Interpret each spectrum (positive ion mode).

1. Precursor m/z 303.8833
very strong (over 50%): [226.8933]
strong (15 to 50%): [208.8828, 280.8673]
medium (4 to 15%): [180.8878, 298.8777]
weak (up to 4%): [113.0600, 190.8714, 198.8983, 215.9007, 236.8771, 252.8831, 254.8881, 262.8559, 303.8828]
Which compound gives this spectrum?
Likely inorganic or metal-containing ion. Elutes at 187 s.

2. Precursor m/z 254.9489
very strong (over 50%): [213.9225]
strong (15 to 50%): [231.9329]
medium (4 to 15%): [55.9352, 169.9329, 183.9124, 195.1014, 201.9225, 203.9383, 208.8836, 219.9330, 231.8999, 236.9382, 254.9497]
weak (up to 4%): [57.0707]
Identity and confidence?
Likely inorganic or metal-containing ion. Elutes at 189 s.

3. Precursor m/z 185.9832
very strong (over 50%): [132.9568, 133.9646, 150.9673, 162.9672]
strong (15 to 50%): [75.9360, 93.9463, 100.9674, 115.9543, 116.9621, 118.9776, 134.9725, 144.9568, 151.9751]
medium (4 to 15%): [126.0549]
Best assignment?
Likely inorganic or metal-containing ion. Elutes at 199 s.

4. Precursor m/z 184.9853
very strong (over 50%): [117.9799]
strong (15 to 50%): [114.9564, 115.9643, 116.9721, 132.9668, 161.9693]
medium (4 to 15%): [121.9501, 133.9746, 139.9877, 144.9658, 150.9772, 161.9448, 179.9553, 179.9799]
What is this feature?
Likely inorganic or metal-containing ion. Elutes at 195 s.

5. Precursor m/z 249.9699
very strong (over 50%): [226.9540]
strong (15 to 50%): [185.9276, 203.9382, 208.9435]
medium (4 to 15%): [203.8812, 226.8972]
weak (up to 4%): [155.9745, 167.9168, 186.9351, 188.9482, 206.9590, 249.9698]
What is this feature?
Likely inorganic or metal-containing ion. Elutes at 169 s.

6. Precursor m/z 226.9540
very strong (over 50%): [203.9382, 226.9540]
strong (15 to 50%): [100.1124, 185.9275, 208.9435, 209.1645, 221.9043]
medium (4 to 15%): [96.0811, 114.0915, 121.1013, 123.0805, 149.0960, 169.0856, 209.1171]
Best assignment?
Mass differences fit H2O to 208.9435. Elutes at 203 s.

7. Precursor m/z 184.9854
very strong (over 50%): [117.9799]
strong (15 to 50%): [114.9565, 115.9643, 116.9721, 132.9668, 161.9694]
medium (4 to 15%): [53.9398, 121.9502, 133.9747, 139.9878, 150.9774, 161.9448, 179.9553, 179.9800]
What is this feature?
Likely inorganic or metal-containing ion. Elutes at 162 s.

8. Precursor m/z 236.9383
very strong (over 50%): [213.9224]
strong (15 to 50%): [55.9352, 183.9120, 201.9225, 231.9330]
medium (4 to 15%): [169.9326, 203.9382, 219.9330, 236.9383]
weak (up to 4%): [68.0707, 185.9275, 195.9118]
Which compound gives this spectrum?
Likely inorganic or metal-containing ion. Elutes at 187 s.

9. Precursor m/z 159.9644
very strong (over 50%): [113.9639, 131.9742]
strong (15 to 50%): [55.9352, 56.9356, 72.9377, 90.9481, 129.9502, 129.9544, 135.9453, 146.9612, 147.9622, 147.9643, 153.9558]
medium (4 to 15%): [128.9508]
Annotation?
Likely inorganic or metal-containing ion. Elutes at 159 s.

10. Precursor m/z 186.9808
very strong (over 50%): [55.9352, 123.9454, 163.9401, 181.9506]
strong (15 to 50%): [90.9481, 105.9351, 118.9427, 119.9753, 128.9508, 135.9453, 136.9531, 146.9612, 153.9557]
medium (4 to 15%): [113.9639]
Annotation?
Likely inorganic or metal-containing ion. Elutes at 184 s.

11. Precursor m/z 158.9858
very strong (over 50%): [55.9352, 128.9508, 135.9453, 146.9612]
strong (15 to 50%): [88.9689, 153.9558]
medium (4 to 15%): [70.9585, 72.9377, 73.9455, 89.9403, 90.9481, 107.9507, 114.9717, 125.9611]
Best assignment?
Likely inorganic or metal-containing ion. Elutes at 181 s.

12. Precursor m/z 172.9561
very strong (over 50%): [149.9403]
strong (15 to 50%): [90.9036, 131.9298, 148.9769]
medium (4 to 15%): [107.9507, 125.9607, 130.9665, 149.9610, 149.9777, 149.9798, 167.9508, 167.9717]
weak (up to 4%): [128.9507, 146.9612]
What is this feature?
Likely inorganic or metal-containing ion. Elutes at 199 s.

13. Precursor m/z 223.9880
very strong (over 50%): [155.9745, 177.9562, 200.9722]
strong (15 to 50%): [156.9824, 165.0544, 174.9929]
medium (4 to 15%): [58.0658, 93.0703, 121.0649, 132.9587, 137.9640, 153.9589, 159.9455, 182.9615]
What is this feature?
Likely inorganic or metal-containing ion. Elutes at 196 s.

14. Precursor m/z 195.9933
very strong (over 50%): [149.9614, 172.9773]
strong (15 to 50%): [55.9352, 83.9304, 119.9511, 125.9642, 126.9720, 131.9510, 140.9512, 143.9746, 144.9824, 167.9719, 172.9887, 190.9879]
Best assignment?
Likely inorganic or metal-containing ion. Elutes at 180 s.

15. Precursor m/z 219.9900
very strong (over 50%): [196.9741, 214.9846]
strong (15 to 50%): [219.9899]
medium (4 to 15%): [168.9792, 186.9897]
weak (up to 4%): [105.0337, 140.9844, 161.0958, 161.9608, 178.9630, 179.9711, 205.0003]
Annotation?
Likely inorganic or metal-containing ion. Elutes at 177 s.

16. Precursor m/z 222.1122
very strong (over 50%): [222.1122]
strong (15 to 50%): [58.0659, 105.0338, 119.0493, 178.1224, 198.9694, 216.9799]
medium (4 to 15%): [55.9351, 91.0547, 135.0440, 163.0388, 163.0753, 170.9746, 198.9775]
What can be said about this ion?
Composition C12H16NO3+; not identified further. Elutes at 175 s.
Fragment ions: 222.1122 C12H16NO3+ (precursor) | 178.1224 C11H16NO+ (loss of CO2) | 163.0753 C10H11O2+ (loss of C2H5NO) | 163.0388 C9H7O3+ (loss of C3H9N) | 135.0440 C8H7O2+ (loss of C4H9NO) | 119.0493 C8H7O+ | 105.0338 C7H5O+ | 91.0547 C7H7+ | 58.0659 C3H8N+

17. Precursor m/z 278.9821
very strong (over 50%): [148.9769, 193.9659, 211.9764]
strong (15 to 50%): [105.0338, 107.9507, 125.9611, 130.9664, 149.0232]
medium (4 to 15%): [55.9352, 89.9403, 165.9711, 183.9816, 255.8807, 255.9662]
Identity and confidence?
Likely inorganic or metal-containing ion. Elutes at 177 s.

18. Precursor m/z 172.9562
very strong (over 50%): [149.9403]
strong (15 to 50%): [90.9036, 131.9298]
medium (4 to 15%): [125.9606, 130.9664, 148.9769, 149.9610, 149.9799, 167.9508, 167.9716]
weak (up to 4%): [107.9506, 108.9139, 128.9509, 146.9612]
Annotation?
Likely inorganic or metal-containing ion. Elutes at 173 s.

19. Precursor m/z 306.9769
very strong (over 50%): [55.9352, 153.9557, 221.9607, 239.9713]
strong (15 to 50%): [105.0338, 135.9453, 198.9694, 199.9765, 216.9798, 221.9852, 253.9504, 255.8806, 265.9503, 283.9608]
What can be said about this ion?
Likely inorganic or metal-containing ion. Elutes at 177 s.

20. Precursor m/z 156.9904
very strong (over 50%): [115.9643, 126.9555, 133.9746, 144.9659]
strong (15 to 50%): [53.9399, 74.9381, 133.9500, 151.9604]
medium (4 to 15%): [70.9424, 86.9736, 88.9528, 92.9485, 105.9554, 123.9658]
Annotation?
Likely inorganic or metal-containing ion. Elutes at 198 s.

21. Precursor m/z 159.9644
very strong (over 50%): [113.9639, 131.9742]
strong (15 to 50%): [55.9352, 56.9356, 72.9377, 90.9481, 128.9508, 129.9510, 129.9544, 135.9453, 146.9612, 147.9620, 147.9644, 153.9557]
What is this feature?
Likely inorganic or metal-containing ion. Elutes at 190 s.

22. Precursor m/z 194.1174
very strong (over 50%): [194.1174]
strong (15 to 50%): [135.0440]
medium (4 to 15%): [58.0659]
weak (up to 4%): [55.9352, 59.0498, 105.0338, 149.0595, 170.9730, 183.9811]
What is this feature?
[M]+ of C11H16NO2; a weak lead is (4-carboxyphenyl)methyl-trimethylazanium, C[N+](C)(C)Cc1ccc(C(=O)O)cc1 or something close to it. Elutes at 174 s.
Candidates for C11H16NO2 [M]+, with the chance of each: 0.34 (4-carboxyphenyl)methyl-trimethylazanium, C[N+](C)(C)Cc1ccc(C(=O)O)cc1 | 0.06 (3-carboxyphenyl)methyl-trimethylazanium, C[N+](C)(C)Cc1cccc(C(=O)O)c1 | 0.60 other
Fragment ions: 194.1174 C11H16NO2+ (precursor) | 135.0440 C8H7O2+ (loss of C3H9N) | 105.0338 C7H5O+ (loss of C4H11NO) | 58.0659 C3H8N+

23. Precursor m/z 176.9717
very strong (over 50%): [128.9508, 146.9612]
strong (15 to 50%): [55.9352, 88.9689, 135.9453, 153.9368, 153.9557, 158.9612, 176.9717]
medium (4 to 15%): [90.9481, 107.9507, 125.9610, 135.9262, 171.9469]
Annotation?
Likely inorganic or metal-containing ion. Elutes at 198 s.

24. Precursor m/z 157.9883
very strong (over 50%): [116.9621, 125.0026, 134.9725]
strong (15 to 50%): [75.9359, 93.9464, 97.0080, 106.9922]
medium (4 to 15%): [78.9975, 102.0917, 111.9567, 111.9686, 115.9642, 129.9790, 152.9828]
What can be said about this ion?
Likely inorganic or metal-containing ion. Elutes at 196 s.

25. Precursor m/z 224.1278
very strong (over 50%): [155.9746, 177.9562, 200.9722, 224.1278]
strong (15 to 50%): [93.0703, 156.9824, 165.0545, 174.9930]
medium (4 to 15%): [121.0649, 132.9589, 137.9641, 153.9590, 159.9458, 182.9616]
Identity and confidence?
Ion formula probably C12H18NO3+. Some main peaks are unassigned, so the spectrum may be mixed. Elutes at 194 s.

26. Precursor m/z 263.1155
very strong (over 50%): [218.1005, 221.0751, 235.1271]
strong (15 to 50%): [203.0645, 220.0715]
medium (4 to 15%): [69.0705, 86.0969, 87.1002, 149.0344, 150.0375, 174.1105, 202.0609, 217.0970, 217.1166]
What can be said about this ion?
Not annotated. Elutes at 197 s.

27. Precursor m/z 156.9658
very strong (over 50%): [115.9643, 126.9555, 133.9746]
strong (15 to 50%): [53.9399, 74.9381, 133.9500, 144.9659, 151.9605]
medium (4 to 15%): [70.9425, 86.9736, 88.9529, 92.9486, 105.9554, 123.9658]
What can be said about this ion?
Likely inorganic or metal-containing ion. Elutes at 198 s.

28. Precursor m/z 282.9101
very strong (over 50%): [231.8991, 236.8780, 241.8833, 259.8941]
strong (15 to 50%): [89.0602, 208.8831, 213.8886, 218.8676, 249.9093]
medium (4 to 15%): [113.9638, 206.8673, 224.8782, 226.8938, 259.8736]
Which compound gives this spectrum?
Likely inorganic or metal-containing ion. Elutes at 161 s.

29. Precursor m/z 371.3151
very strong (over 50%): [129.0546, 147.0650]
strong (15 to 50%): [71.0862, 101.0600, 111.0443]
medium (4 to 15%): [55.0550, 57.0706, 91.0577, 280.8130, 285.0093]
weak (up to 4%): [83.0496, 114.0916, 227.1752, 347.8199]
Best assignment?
Likely Di(2-ethylhexyl) adipate, CCCCC(CC)COC(=O)CCCCC(=O)OCC(CC)CCCC or a close isomer (C22H42O4, [M+H]+). Likely class: Fatty Acyls. Elutes at 194 s.
Candidates for C22H42O4 [M+H]+, with the chance of each: 0.44 Di(2-ethylhexyl) adipate, CCCCC(CC)COC(=O)CCCCC(=O)OCC(CC)CCCC | 0.56 other
Fragment ions: 147.0650 C6H11O4+ | 129.0546 C6H9O3+ | 111.0443 C6H7O2+ | 101.0600 C5H9O2+ | 71.0862 C5H11+ | 57.0706 C4H9+ | 55.0550 C4H7+

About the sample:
Acquired on: QExactive+
Run type: blank
Study: DOM LCMS Interlab Ring Trial - Lab 9
Tags: Interlab DOM LCMS ring trial
